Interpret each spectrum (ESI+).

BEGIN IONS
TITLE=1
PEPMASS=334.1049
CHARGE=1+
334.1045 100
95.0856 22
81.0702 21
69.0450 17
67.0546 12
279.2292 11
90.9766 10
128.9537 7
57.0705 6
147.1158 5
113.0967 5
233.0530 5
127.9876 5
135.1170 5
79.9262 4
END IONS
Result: The ion is C18H17NNaO4+. Another ion of the same compound would help confirm this. Retention time: 268 s.

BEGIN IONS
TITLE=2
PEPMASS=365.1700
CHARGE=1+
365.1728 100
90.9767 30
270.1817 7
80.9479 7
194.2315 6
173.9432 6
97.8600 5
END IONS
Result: Tentative composition C18H25N2O6+. Retention time: 276 s.

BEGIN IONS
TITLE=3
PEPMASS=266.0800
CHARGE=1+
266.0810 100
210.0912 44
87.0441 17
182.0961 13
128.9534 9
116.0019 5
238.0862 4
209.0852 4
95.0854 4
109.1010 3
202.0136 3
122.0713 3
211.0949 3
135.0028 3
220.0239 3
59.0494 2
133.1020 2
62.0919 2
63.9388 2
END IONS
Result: Fragment formulas: 238.0862 C15H12NO2+, 210.0912 C14H12NO+, 182.0961 C13H12N+. Tentative composition C16H12NO3+. Estimated probability 0.76. Retention time: 287 s.

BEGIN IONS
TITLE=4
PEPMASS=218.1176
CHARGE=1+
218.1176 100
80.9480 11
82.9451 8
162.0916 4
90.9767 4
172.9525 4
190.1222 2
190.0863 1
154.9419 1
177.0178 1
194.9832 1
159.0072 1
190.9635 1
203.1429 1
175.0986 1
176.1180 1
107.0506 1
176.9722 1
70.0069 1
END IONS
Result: Reads as inorganic or metal-containing ion. This scan alone may not settle the call. Estimated probability 0.78. Retention time: 295 s.

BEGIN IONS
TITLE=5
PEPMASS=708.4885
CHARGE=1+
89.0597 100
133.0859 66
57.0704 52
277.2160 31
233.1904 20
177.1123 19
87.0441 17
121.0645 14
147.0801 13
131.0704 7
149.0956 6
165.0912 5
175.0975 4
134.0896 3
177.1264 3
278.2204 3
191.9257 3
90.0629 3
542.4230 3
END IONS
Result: Peaks explained: 277.2160 C18H29O2+, 233.1904 C16H25O+, 177.1123 C8H17O4+, 133.0859 C6H13O3+, 89.0597 C4H9O2+, 57.0704 C4H9+. [M+NH4]+ of C36H66O12, probably Octoxynol-11, CC(C)(C)CC(C)(C)c1ccc(OCCOCCOCCOCCOCCOCCOCCOCCOCCOCCOCCO)cc1. Estimated probability 0.76. Retention time: 316 s.
Chance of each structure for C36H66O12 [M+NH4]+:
Octoxynol-11, CC(C)(C)CC(C)(C)c1ccc(OCCOCCOCCOCCOCCOCCOCCOCCOCCOCCOCCO)cc1, p=76%
CCCCCCCCc1ccc(OCCOCCOCCOCCOCCOCCOCCOCCOCCOCCOCCO)cc1, p=3%
other, p=21%

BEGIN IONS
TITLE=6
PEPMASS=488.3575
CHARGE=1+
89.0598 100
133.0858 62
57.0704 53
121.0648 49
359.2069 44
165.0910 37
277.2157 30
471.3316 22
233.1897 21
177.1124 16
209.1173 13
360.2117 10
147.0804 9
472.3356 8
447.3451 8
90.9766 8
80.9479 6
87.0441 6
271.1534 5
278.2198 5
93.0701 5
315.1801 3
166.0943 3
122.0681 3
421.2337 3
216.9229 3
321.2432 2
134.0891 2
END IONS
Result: Losses from the precursor: NH3 to 471.3316. [M+NH4]+ of C26H46O7, probably CC(C)(C)CC(C)(C)c1ccc(OCCOCCOCCOCCOCCOCCO)cc1. Estimated probability 0.77. Retention time: 317 s.
Chance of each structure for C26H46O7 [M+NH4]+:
CC(C)(C)CC(C)(C)c1ccc(OCCOCCOCCOCCOCCOCCO)cc1, p=77%
other, p=23%

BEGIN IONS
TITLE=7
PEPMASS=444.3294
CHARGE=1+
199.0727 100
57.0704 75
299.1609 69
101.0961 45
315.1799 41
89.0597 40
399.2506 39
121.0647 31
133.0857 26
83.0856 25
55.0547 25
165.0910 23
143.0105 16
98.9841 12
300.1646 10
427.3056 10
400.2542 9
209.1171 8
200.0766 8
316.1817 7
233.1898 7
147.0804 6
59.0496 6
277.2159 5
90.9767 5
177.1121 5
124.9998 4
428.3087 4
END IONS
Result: The ion is C24H46NO6+. Likely class: Benzene and substituted derivatives. Estimated probability 1.00. Retention time: 317 s.

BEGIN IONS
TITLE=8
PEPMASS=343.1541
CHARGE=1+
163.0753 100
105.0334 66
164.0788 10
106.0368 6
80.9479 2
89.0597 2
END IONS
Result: Assigned ions: 163.0753 C10H11O2+, 105.0334 C7H5O+. [M+H]+ of C20H22O5; best candidate, uncertain: Di(propylene glycol) dibenzoate, CC(COCC(C)OC(=O)c1ccccc1)OC(=O)c1ccccc1. Estimated probability 0.61. Retention time: 318 s.
Chance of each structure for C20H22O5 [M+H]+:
Di(propylene glycol) dibenzoate, CC(COCC(C)OC(=O)c1ccccc1)OC(=O)c1ccccc1, p=61%
2-(2-benzoyloxypropoxy)propyl benzoate, CC(COC(=O)c1ccccc1)OCC(C)OC(=O)c1ccccc1, p=11%
3-(3-benzoyloxypropoxy)propyl benzoate, O=C(OCCCOCCCOC(=O)c1ccccc1)c1ccccc1, p=10%
2-(1-benzoyloxypropan-2-yloxy)propyl benzoate, CC(COC(=O)c1ccccc1)OC(C)COC(=O)c1ccccc1, p=9%
other, p=9%

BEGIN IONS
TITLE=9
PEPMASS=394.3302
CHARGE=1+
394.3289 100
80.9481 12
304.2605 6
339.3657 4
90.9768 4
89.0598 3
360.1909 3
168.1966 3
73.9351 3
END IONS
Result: Tentative composition C22H45NNaO3+. Another ion of the same compound would help confirm this. Retention time: 319 s.

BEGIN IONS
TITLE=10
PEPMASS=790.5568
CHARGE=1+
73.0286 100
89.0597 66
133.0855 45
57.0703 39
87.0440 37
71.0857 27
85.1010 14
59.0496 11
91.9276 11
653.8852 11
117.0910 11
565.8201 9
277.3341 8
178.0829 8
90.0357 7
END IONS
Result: Low-mass fragments fit 89.0597 C4H9O2+, 87.0440 C4H7O2+, 73.0286 C3H5O2+, 71.0857 C5H11+, 57.0703 C4H9+. Often a marker: 89.0597 (polyethylene glycol unit); isomers are possible. Retention time: 328 s.

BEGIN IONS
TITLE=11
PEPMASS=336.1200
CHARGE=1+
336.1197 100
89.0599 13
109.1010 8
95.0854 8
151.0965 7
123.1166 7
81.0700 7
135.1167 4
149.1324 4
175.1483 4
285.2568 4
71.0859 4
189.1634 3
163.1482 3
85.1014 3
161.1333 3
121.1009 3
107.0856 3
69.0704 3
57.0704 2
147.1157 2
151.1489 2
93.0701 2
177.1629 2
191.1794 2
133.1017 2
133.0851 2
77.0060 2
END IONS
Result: [M+Na]+ of C18H19NO4, probably Coumarin 314, CCOC(=O)c1cc2cc3c4c(c2oc1=O)CCCN4CCC3. Likely class: Coumarins and derivatives. Another ion of the same compound would help confirm this. Estimated probability 0.89. Retention time: 337 s.

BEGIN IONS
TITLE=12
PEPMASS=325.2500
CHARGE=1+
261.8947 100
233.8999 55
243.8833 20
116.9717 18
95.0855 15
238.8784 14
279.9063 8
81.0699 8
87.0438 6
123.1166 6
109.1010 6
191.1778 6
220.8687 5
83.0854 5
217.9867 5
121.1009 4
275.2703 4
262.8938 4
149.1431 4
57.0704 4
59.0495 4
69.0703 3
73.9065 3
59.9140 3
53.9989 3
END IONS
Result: Low-mass fragments fit 123.1166 C9H15+, 109.1010 C8H13+, 95.0855 C7H11+, 87.0438 C4H7O2+, 81.0699 C6H9+. Retention time: 343 s.

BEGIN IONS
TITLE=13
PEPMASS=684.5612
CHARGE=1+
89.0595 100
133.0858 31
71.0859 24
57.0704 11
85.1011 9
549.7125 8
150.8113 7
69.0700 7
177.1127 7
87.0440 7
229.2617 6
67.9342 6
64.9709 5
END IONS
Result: [M+NH4]+ of C36H74O10; a weak lead is CCCCCCCCCCCCCCCCCCOCCOCCOCCOCCOCCOCCOCCOCCOCCO or something close to it. Estimated probability 0.52. Retention time: 368 s.
Chance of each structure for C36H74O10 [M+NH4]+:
CCCCCCCCCCCCCCCCCCOCCOCCOCCOCCOCCOCCOCCOCCOCCO, p=52%
other, p=48%

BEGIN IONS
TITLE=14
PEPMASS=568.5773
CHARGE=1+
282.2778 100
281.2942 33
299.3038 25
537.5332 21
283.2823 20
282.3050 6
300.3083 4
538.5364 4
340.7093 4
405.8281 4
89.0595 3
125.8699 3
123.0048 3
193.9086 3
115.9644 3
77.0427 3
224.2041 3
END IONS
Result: Tentative formulas, best first: C35H74N3O2+, score 0.11. Retention time: 411 s.

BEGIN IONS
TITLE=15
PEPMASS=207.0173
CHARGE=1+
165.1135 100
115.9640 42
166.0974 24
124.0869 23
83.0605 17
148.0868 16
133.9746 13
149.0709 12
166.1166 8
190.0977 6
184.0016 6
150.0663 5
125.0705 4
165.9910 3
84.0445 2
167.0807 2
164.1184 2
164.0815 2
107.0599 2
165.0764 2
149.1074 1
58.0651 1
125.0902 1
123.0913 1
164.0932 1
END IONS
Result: Low-mass fragments fit 83.0605 C4H7N2+. Retention time: 437 s.

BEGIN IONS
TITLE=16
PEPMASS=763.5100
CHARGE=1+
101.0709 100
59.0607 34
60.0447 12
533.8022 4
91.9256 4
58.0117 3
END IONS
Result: Low-mass fragments fit 101.0709 C4H9N2O+, 60.0447 C2H6NO+, 59.0607 C2H7N2+. Retention time: 449 s.

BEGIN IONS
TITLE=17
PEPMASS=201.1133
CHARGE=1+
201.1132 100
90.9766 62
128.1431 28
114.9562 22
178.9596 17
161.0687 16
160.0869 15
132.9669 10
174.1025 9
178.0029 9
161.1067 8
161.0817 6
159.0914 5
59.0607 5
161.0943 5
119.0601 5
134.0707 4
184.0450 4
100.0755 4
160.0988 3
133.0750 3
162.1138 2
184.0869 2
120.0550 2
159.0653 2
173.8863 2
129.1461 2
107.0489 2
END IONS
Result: Losses from the precursor: HCN to 174.1025. Tentative composition C11H13N4+. The call may need more than this one scan. Retention time: 459 s.

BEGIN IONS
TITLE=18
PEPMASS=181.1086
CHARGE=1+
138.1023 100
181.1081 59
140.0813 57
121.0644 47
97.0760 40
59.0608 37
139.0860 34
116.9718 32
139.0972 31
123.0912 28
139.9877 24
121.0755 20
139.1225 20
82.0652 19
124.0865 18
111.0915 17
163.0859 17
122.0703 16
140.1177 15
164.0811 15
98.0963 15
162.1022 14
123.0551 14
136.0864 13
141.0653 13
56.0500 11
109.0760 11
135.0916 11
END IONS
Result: Losses from the precursor: C2H2O to 139.0972, HNCO to 138.1023, CH3NO to 136.0864. Tentative composition C8H13N4O+. The call may need more than this one scan. Estimated probability 0.82. Retention time: 460 s.

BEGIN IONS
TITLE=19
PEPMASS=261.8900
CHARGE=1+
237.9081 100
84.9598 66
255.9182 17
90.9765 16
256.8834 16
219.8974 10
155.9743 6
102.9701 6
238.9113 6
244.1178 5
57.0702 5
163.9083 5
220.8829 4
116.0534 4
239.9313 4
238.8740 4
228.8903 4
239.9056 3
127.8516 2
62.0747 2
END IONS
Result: Reads as inorganic or metal-containing ion. Estimated probability 0.80. Retention time: 469 s.

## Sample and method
Instrument: Q Exactive
Preparation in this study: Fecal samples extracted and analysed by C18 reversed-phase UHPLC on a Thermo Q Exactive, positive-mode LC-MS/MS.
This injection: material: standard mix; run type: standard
Project: ONR MouseStudy
MassIVE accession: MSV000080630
